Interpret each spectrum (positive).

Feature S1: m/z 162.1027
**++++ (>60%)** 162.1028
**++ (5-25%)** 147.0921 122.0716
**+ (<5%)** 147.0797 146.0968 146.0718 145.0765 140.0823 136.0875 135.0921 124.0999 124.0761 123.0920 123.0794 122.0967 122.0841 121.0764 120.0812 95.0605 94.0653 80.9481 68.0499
Tentative composition C9H12N3+. Retention 462 s.
Peak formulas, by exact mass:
  162.1028 precursor
  147.0797 C8H9N3+•
  146.0718 C8H8N3+ (CH4 lost)
  145.0765 C9H9N2+ (NH3 lost)
  136.0875 C7H10N3+ (C2H2 lost)
  135.0921 C8H11N2+ (HCN lost)
  123.0920 C7H11N2+ (C2HN lost)
  123.0794 C6H9N3+•
  122.0967 C8H12N+ (CN2 lost)
  122.0841 C7H10N2+•
  122.0716 C6H8N3+ (C3H4 lost)
  121.0764 C7H9N2+ (C2H3N lost)
  120.0812 C8H10N+ (CH2N2 lost)
  95.0605 C5H7N2+ (C4H5N lost)
  94.0653 C6H8N+ (C3H4N2 lost)
  68.0499 C4H6N+ (C5H6N2 lost)

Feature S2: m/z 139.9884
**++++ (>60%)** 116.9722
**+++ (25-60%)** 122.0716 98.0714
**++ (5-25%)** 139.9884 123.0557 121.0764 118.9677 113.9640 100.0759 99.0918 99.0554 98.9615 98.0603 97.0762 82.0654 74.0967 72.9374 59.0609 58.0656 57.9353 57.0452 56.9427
Reads as inorganic or metal-containing ion. A better scan would help confirm this. Retention 464 s.

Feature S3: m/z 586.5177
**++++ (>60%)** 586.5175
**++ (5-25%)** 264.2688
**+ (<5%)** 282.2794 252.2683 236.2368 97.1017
C38H68NO3+; most likely C38H67NO3 as [M+H]+. No structure assigned. A better scan would help confirm this. Retention 456 s.
Peak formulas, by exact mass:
  586.5175 precursor
  282.2794 C18H36NO+
  264.2688 C18H34N+
  252.2683 C17H34N+
  97.1017 C7H13+

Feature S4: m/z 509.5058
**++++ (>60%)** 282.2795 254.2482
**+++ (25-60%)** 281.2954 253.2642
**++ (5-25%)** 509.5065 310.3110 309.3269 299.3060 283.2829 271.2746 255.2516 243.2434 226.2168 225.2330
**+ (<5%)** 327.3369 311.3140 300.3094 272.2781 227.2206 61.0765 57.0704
Tentatively N-[2-(tetradecanoylamino)ethyl]hexadecanamide, CCCCCCCCCCCCCCCC(=O)NCCNC(=O)CCCCCCCCCCCCC or a related isomer (C32H64N2O2, [M+H]+). Retention 458 s.
Ranked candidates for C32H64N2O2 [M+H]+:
  N-[2-(tetradecanoylamino)ethyl]hexadecanamide, CCCCCCCCCCCCCCCC(=O)NCCNC(=O)CCCCCCCCCCCCC 60%
  other 40%
Peak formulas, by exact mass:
  509.5065 precursor
  327.3369 C20H43N2O+ (C12H22O lost)
  310.3110 C20H40NO+ (C12H25NO lost)
  309.3269 C20H41N2+
  299.3060 C18H39N2O+
  282.2795 C18H36NO+
  281.2954 C18H37N2+
  271.2746 C16H35N2O+
  254.2482 C16H32NO+
  253.2642 C16H33N2+
  243.2434 C14H31N2O+
  226.2168 C14H28NO+
  225.2330 C14H29N2+

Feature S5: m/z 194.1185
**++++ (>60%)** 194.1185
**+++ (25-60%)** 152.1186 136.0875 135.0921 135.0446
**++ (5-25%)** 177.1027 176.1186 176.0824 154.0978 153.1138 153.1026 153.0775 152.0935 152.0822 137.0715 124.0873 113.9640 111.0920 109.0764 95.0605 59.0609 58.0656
Tentative composition C11H16NO2+. A better scan would help confirm this. Retention 461 s.

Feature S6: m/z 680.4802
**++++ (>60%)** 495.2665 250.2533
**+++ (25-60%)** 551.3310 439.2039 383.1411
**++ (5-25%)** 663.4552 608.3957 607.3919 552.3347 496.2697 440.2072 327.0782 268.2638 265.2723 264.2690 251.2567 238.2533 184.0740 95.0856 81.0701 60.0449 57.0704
Tentative composition C42H67NO4P+. Another ion of the same compound would help confirm this. Retention 456 s.
Peak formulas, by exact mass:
  663.4552 C42H64O4P+ (NH3 lost)
  607.3919 C38H56O4P+ (C4H11N lost)
  551.3310 C34H48O4P+ (C8H19N lost)
  495.2665 C30H40O4P+ (C12H27N lost)
  439.2039 C26H32O4P+
  383.1411 C22H24O4P+
  327.0782 C18H16O4P+
  268.2638 C17H34NO+
  264.2690 C18H34N+
  250.2533 C17H32N+
  238.2533 C16H32N+
  184.0740 C5H15NO4P+
  95.0856 C7H11+
  81.0701 C6H9+
  57.0704 C4H9+

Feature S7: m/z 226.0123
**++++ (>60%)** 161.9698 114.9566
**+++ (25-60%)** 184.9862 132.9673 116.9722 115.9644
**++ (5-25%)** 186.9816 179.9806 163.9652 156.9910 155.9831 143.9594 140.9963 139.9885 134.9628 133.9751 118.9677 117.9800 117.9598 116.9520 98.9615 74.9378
Reads as inorganic or metal-containing ion. Retention 453 s.

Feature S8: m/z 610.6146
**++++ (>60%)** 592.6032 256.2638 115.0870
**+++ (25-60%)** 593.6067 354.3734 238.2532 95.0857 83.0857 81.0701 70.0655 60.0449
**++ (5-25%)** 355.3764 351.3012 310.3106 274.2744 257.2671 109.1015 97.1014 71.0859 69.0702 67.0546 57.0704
The ion is C39H80NO3+. Likely class: Sphingolipids. Retention 451 s.
Peak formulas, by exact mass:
  592.6032 C39H78NO2+ (H2O lost)
  354.3734 C23H48NO+
  310.3106 C20H40NO+
  274.2744 C16H36NO2+
  256.2638 C16H34NO+
  238.2532 C16H32N+
  109.1015 C8H13+
  97.1014 C7H13+
  95.0857 C7H11+
  83.0857 C6H11+
  81.0701 C6H9+
  71.0859 C5H11+
  70.0655 C4H8N+
  69.0702 C5H9+
  67.0546 C5H7+
  60.0449 C2H6NO+
  57.0704 C4H9+

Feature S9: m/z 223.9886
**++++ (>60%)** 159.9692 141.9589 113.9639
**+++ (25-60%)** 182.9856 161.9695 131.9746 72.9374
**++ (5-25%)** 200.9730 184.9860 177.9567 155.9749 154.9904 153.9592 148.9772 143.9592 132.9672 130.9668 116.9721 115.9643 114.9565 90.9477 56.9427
Reads as inorganic or metal-containing ion. Retention 464 s.

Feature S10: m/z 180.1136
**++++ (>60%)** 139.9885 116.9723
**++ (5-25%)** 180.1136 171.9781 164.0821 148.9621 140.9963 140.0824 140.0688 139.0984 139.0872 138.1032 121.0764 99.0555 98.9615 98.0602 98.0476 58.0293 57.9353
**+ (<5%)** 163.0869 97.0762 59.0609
The ion is C9H14N3O+. A better scan would help confirm this. Much of the strong signal is not assigned to this ion. Retention 452 s.

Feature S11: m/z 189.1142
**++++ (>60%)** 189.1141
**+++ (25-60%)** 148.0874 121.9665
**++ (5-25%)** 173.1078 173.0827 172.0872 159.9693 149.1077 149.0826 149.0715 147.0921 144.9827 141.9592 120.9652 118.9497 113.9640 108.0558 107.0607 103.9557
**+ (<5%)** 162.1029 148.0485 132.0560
The ion is C10H13N4+. A better scan would help confirm this. Retention 463 s.

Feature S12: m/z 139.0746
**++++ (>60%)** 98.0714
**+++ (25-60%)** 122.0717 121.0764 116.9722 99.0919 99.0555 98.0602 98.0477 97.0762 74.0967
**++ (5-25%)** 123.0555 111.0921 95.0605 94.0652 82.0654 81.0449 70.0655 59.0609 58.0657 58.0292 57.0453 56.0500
Low-mass fragments fit 123.0555 C6H7N2O+, 122.0717 C6H8N3+, 99.0555 C4H7N2O+, 98.0714 C4H8N3+, 98.0602 C5H8NO+, 97.0762 C5H9N2+, 95.0605 C5H7N2+, 94.0652 C6H8N+, 82.0654 C5H8N+, 81.0449 C4H5N2+, 74.0967 C4H12N+, 70.0655 C4H8N+, 59.0609 C2H7N2+, 58.0657 C3H8N+. Retention 454 s.

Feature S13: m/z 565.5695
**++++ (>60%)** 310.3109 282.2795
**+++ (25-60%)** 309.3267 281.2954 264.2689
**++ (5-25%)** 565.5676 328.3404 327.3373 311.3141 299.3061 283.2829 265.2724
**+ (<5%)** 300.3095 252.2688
Likely N-[2-(hexadecanoylamino)ethyl]octadecanamide, CCCCCCCCCCCCCCCCCC(=O)NCCNC(=O)CCCCCCCCCCCCCCC or a close isomer (C36H72N2O2, [M+H]+). Retention 452 s.
Ranked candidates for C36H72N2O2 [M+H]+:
  N-[2-(hexadecanoylamino)ethyl]octadecanamide, CCCCCCCCCCCCCCCCCC(=O)NCCNC(=O)CCCCCCCCCCCCCCC 72%
  other 28%
Peak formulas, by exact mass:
  565.5676 precursor
  327.3373 C20H43N2O+
  310.3109 C20H40NO+
  309.3267 C20H41N2+
  299.3061 C18H39N2O+
  282.2795 C18H36NO+
  281.2954 C18H37N2+
  264.2689 C18H34N+

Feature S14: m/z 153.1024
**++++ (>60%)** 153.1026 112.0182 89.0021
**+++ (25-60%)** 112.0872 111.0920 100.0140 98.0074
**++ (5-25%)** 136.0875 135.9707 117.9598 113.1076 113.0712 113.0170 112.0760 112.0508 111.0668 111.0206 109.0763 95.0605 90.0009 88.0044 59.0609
Tentative composition C8H13N2O+. A better scan would help confirm this. Much of the strong signal is not assigned to this ion. Retention 459 s.

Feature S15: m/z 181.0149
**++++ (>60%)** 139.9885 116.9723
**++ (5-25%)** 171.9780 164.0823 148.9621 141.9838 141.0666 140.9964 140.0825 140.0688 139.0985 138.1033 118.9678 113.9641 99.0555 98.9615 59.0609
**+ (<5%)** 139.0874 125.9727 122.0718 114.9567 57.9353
Reads as nickel adduct ion (NiC6H9N3+). Retention 455 s.

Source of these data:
Source: Mus musculus
Mass spectrometer: Q-Exactive
Material: feces
Genotype: Apoe knockout
Project: ApoEKO IHC mousegut
Repository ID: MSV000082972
